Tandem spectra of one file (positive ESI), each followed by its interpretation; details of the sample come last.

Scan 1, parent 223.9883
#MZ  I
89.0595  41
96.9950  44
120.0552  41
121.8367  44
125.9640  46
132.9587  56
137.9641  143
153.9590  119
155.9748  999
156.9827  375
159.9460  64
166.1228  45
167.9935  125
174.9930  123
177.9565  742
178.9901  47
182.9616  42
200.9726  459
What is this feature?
Likely inorganic or metal-containing ion. Retention 5.3 min.

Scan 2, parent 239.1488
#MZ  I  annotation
50.9364  36
80.9682  41
89.0597  999  C4H9O2+ (piece *CCOCCO)
133.0858  241  C6H13O3+ (piece *CCOCCOCCO)
184.8532  38
196.0960  32
222.0958  193
Identity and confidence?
Likely pentaethylene glycol, OCCOCCOCCOCCOCCO (C10H22O6, [M+H]+). Retention 5.3 min.
Possible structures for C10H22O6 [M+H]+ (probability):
  pentaethylene glycol, OCCOCCOCCOCCOCCO, p=77%
  something else, p=23%

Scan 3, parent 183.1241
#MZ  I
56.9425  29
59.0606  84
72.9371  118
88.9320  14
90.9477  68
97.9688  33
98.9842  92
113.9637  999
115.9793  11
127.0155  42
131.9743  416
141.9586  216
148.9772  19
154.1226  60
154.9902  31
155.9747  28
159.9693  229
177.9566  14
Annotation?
The ion is C8H15N4O+. This ion alone may not settle the call. Some main peaks are unassigned, so the spectrum may be mixed. Retention 5.3 min.

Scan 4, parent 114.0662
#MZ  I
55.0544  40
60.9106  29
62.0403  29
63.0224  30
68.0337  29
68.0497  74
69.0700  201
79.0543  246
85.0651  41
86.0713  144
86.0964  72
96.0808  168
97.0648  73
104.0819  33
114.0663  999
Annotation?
Tentative composition C4H8N3O+. This spectrum alone may not be enough to confirm it. Retention 5.3 min.

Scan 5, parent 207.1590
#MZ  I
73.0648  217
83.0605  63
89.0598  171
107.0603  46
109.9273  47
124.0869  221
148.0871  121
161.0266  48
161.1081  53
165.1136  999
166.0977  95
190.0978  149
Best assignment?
C10H23O4+; most likely C10H22O4 as [M+H]+. No structure assigned. Retention 5.2 min.

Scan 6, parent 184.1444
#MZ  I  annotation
58.0653  82  C3H8N+
59.0606  302  C2H7N2+
72.9371  84
112.1121  70  C7H14N+ (loss of C2H4N2O)
113.9638  348
114.9643  181
125.0710  63  C6H9N2O+ (loss of C3H9N)
126.0550  76
126.0914  740  C7H12NO+ (loss of C2H6N2)
131.9740  107
132.9745  72
139.1229  229  C8H15N2+ (loss of CH3NO)
155.1179  999  C8H15N2O+ (loss of CH3N)
159.9694  88
165.9782  132
166.0858  63
166.1226  67
184.1446  573  precursor
What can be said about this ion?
Tentative composition C9H18N3O+. Retention 5.2 min.

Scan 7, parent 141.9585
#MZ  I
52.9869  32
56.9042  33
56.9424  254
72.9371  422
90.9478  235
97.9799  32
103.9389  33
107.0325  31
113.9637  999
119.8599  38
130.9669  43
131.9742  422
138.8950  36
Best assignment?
Likely inorganic or metal-containing ion. Retention 5.2 min.

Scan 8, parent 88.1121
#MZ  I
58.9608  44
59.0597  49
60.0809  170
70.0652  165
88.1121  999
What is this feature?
C5H14N+; most likely C5H13N as [M+H]+. No structure assigned. Retention 5.3 min.

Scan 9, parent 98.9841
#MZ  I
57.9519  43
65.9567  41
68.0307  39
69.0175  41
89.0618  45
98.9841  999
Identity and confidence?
Tentative composition H4O4P+. May be an in-source fragment. Retention 5.2 min.

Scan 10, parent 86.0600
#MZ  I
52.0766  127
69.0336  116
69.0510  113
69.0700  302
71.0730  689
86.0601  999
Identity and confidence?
Tentative composition C4H8NO+. Retention 5.2 min.

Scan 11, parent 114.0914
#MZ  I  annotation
67.0543  22  C5H7+ (loss of CH5NO)
69.0700  78  C5H9+ (loss of CH3NO)
72.0443  23  C3H6NO+ (loss of C3H6)
72.0808  25  C4H10N+ (loss of C2H2O)
77.9171  17
79.0543  160  C6H7+ (loss of H2O + NH3)
85.0647  17  C5H9O+ (loss of CH3N)
86.0713  89
96.0808  100  C6H10N+ (loss of H2O)
97.0647  32  C6H9O+ (loss of NH3)
114.0914  999  precursor
What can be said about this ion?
C6H12NO+; most likely C6H11NO as [M+H]+. No structure assigned. Retention 5.3 min.
Possible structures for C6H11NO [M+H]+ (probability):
  Caprolactam, OC1=NCCCCC1, p=34%
  something else, p=66%

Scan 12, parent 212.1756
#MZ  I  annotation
52.0300  23
58.0653  59  C3H8N+
77.9592  24
89.0596  37
94.0651  76  C6H8N+
119.0602  90
133.0858  34
140.1437  29
153.1385  45  C9H17N2+ (loss of C2H5NO)
154.1226  999  C9H16NO+ (loss of C2H6N2)
167.1544  37
169.1335  35
183.1493  728  C10H19N2O+ (loss of CH3N)
195.0914  44
202.1096  29
212.1759  175  precursor
What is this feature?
Tentative composition C11H22N3O+. Retention 5.3 min.

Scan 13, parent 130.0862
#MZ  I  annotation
57.0701  824  C4H9+ (loss of C2H3NO2)
61.0849  82
68.9674  77
68.9791  88
74.0965  999  C4H12N+ (loss of C2O2)
80.9561  87
84.0444  259  C4H6NO+ (loss of C2H6O)
88.1121  639
Which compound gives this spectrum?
C6H12NO2+; most likely C6H11NO2 as [M+H]+. No structure assigned. Retention 5.2 min.

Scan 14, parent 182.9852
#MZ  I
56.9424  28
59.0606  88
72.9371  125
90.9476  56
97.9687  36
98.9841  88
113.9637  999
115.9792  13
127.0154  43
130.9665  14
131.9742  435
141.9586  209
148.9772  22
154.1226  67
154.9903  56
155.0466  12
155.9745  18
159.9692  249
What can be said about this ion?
Likely inorganic or metal-containing ion. Retention 5.3 min.

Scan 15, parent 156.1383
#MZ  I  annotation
51.0080  21
58.0654  999  C3H8N+ (loss of C6H10O)
69.0828  25
83.0491  118  C5H7O+ (loss of C4H11N)
111.0917  168
114.0914  43  C6H12NO+ (loss of C3H6)
156.1384  369  precursor
Annotation?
Likely Triacetonamine, CC1(C)CC(=O)CC(C)(C)N1 (C9H17NO, [M+H]+). Retention 5.2 min.
Possible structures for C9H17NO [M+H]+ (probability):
  Triacetonamine, CC1(C)CC(=O)CC(C)(C)N1, p=72%
  something else, p=28%

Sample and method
Organism: Komagataella phaffii
MS platform: Q Exactive HF
Method: HILIC BEH Amide, positive mode, Q Exactive HF, ddMS2
Project: Komagataella phaffii metabolites BEH Amide 10mM HCOONH4 17min
